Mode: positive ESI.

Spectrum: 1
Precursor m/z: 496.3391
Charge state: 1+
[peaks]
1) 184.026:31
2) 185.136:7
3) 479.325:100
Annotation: Best ion formula, uncertain: C24H51NO7P+. This scan alone may not settle the call. Some main peaks are unassigned, so the spectrum may be mixed. Elutes at 86.6 min. Energy setting: 35.

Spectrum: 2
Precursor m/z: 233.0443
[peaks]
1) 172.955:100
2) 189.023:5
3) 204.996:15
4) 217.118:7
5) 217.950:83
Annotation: Composition C12H9O5+; not identified further. This scan alone may not settle the call. Some main peaks are unassigned, so the spectrum may be mixed. Elutes at 86.3 min. Energy setting: 35.

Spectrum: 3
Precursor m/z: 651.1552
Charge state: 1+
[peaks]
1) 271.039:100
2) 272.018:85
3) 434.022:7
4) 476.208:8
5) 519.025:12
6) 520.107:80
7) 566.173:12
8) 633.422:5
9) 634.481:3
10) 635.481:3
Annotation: Composition C29H31O17+; not identified further. This scan alone may not settle the call. Elutes at 85.1 min. Energy setting: 35.
Assigned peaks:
- 520.107 C20H24O16+•

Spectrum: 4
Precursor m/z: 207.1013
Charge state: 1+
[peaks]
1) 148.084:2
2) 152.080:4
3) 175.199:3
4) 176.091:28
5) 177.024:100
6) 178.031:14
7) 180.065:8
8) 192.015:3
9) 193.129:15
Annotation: Composition C12H15O3+; not identified further. This scan alone may not settle the call. Some main peaks are unassigned, so the spectrum may be mixed. Elutes at 86.0 min. Energy setting: 35.

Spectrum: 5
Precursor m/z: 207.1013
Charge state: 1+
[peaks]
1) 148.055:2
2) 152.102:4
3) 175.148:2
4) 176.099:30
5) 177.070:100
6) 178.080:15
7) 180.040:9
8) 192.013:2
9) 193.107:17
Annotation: Composition C12H15O3+; not identified further. This scan alone may not settle the call. Some main peaks are unassigned, so the spectrum may be mixed. Elutes at 86.1 min. Energy setting: 35.

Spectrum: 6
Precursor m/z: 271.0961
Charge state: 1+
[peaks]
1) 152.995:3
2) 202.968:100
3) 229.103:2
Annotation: Composition C16H15O4+; not identified further. This scan alone may not settle the call. Some main peaks are unassigned, so the spectrum may be mixed. Elutes at 87.0 min. Energy setting: 35.

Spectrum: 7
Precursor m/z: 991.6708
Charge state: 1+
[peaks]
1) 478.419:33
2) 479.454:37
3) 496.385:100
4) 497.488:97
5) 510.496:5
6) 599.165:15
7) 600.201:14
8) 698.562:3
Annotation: Composition C48H101N2O14P2+; not identified further. This ion alone may not settle the call. Elutes at 86.8 min. Energy setting: 35.

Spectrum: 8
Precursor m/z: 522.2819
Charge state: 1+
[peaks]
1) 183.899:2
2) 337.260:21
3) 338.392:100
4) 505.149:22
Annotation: Best ion formula, uncertain: C24H45NO9P+. This scan alone may not settle the call. Some main peaks are unassigned, so the spectrum may be mixed. Elutes at 86.3 min. Energy setting: 35.

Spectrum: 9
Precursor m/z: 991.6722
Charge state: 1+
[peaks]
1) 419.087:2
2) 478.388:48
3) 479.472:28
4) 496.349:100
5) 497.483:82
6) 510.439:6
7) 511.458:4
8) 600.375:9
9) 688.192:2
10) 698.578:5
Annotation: Tentatively the lipid LPC 16:0 (C24H50NO7P, [2M+H]+). This ion alone may not settle the call. Elutes at 86.8 min. Energy setting: 35.
Assigned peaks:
- 478.388 C29H52NO4+
- 496.349 C24H50NO9+

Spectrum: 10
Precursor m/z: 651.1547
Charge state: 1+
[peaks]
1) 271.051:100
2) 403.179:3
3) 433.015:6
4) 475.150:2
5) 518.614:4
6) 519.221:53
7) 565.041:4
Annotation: Composition C29H31O17+; not identified further. This scan alone may not settle the call. Some main peaks are unassigned, so the spectrum may be mixed. Elutes at 85.8 min. Energy setting: 35.

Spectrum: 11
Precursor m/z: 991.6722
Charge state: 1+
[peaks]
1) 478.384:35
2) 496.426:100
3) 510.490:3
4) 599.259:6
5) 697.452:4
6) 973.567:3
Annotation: Best ion formula, uncertain: C48H101N2O14P2+. This ion alone may not settle the call. Elutes at 86.8 min. Energy setting: 35.
Assigned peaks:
- 599.259 C22H49O14P2+
- 697.452 C30H71N2O11P2+

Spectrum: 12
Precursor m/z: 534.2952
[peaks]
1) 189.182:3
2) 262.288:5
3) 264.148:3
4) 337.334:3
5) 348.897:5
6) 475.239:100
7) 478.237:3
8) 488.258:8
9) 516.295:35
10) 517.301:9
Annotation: Composition C24H50KNO7P+; not identified further. This ion alone may not settle the call. Some main peaks are unassigned, so the spectrum may be mixed. Elutes at 86.9 min. Energy setting: 35.

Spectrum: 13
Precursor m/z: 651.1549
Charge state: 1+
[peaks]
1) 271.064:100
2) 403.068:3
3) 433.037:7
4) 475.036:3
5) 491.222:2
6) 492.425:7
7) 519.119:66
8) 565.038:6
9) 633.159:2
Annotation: Composition C29H31O17+; not identified further. This scan alone may not settle the call. Elutes at 86.4 min. Energy setting: 35.

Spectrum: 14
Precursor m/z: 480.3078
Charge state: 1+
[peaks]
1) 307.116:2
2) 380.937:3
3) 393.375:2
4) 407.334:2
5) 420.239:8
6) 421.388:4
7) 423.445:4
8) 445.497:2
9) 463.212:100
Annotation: Best ion formula, uncertain: C23H47NO7P+. This scan alone may not settle the call. Some main peaks are unassigned, so the spectrum may be mixed. Elutes at 86.1 min. Energy setting: 35.

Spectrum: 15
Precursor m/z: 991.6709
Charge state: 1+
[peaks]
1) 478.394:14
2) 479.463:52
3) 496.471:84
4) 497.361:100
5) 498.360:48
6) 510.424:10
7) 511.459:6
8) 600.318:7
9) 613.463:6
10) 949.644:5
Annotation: Likely the lipid LPC 16:0 (C24H50NO7P, [2M+H]+). This ion alone may not settle the call. Elutes at 86.8 min. Energy setting: 35.
Assigned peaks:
- 496.471 C31H62NO3+
- 613.463 C30H65N2O10+

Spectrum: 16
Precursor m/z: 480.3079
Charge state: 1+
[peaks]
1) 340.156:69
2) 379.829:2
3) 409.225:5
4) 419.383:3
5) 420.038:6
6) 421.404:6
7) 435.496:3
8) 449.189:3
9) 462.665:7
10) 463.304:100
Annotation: Best ion formula, uncertain: C23H47NO7P+. This scan alone may not settle the call. Elutes at 85.5 min. Energy setting: 35.

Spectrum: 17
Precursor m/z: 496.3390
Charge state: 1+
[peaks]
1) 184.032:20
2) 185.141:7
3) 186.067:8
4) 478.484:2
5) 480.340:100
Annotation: Composition C24H51NO7P+; not identified further. This scan alone may not settle the call. Some main peaks are unassigned, so the spectrum may be mixed. Elutes at 86.7 min. Energy setting: 35.

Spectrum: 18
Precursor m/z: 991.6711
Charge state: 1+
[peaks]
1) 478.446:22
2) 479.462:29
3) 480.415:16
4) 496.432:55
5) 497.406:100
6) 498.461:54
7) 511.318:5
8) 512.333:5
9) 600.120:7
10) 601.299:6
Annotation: Likely the lipid LPC 16:0 (C24H50NO7P, [2M+H]+). This ion alone may not settle the call. Elutes at 86.9 min. Energy setting: 35.
Assigned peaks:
- 497.406 C25H58N2O5P+

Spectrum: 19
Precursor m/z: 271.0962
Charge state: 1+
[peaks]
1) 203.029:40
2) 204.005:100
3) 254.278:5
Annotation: Composition C16H15O4+; not identified further. This scan alone may not settle the call. Some main peaks are unassigned, so the spectrum may be mixed. Elutes at 87.0 min. Energy setting: 35.

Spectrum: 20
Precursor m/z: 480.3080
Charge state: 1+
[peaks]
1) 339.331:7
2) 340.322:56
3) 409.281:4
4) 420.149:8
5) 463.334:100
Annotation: Composition C23H47NO7P+; not identified further. This scan alone may not settle the call. Some main peaks are unassigned, so the spectrum may be mixed. Elutes at 85.5 min. Energy setting: 35.

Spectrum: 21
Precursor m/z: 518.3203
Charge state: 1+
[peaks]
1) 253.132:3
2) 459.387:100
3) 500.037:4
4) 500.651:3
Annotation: Best ion formula, uncertain: C24H50NNaO7P+. This ion alone may not settle the call. Some main peaks are unassigned, so the spectrum may be mixed. Elutes at 86.9 min. Energy setting: 35.

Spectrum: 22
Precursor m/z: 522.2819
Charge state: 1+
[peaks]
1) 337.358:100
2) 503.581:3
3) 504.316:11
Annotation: Best ion formula, uncertain: C24H45NO9P+. This scan alone may not settle the call. Some main peaks are unassigned, so the spectrum may be mixed. Elutes at 86.6 min. Energy setting: 35.

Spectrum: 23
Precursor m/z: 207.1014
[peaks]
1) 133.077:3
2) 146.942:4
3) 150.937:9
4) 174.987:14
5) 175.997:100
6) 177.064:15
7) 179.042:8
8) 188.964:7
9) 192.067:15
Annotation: Composition C12H15O3+; not identified further. This scan alone may not settle the call. Some main peaks are unassigned, so the spectrum may be mixed. The spectrum may be mixed. Elutes at 85.8 min. Energy setting: 35.

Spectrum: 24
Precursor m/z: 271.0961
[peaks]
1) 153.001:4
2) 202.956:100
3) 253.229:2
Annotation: Composition C16H15O4+; not identified further. This scan alone may not settle the call. Some main peaks are unassigned, so the spectrum may be mixed. Elutes at 87.0 min. Energy setting: 35.

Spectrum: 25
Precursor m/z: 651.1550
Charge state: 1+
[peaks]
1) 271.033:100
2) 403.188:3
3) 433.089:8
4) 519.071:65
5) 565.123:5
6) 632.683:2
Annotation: Composition C29H31O17+; not identified further. This scan alone may not settle the call. Some main peaks are unassigned, so the spectrum may be mixed. Elutes at 85.3 min. Energy setting: 35.

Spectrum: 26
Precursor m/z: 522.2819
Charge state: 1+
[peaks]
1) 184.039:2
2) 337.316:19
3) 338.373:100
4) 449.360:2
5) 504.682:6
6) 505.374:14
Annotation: Best ion formula, uncertain: C24H45NO9P+. This scan alone may not settle the call. Some main peaks are unassigned, so the spectrum may be mixed. Elutes at 86.4 min. Energy setting: 35.

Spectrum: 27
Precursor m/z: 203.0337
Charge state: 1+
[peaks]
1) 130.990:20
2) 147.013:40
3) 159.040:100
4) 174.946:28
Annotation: Composition C11H7O4+; not identified further. This scan alone may not settle the call. Elutes at 87.1 min. Energy setting: 35.

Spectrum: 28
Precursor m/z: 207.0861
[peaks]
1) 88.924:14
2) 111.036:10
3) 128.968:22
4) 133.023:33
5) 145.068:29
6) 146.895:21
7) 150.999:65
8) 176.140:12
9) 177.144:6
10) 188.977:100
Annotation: Composition C8H15O6+; not identified further. This scan alone may not settle the call. Some main peaks are unassigned, so the spectrum may be mixed. Elutes at 85.4 min. Energy setting: 35.

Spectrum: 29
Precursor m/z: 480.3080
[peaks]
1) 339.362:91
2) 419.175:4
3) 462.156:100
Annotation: Best ion formula, uncertain: C23H47NO7P+. This scan alone may not settle the call. Some main peaks are unassigned, so the spectrum may be mixed. The spectrum may be mixed. Elutes at 85.4 min. Energy setting: 35.

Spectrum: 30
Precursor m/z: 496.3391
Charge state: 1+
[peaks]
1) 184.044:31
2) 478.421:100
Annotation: Best ion formula, uncertain: C24H51NO7P+. This scan alone may not settle the call. Some main peaks are unassigned, so the spectrum may be mixed. Elutes at 86.5 min. Energy setting: 35.

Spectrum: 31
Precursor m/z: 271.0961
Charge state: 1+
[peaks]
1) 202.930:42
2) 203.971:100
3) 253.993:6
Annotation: Composition C16H15O4+; not identified further. This scan alone may not settle the call. Some main peaks are unassigned, so the spectrum may be mixed. Elutes at 87.0 min. Energy setting: 35.

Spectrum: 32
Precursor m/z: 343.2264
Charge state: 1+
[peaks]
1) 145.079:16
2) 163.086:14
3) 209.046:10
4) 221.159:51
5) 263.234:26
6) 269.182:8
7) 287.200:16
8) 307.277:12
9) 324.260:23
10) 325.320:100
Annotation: Best ion formula, uncertain: C22H31O3+. Some main peaks are unassigned, so the spectrum may be mixed. Elutes at 86.1 min. Energy setting: 35.

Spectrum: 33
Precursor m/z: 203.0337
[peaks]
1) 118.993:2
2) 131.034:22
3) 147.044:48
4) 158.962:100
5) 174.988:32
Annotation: Composition C11H7O4+; not identified further. This scan alone may not settle the call. Some main peaks are unassigned, so the spectrum may be mixed. Elutes at 87.1 min. Energy setting: 35.

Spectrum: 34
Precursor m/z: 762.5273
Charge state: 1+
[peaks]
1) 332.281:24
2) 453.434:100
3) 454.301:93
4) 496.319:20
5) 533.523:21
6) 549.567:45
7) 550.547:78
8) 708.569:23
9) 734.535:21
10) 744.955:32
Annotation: Best ion formula, uncertain: C40H77NO10P+. Elutes at 85.1 min. Energy setting: 35.

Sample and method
Listed for the study as a whole: Petroselinum crispum, blank sample
Instrument: LTQ-FT (Thermo Fisher Scientific)
Sample: treatment: greenhouse grown, 34S labeled; organism: Petroselinum crispum; tissue: shoot; cultivar: Paramount
Project: LC-MS analysis of parsley
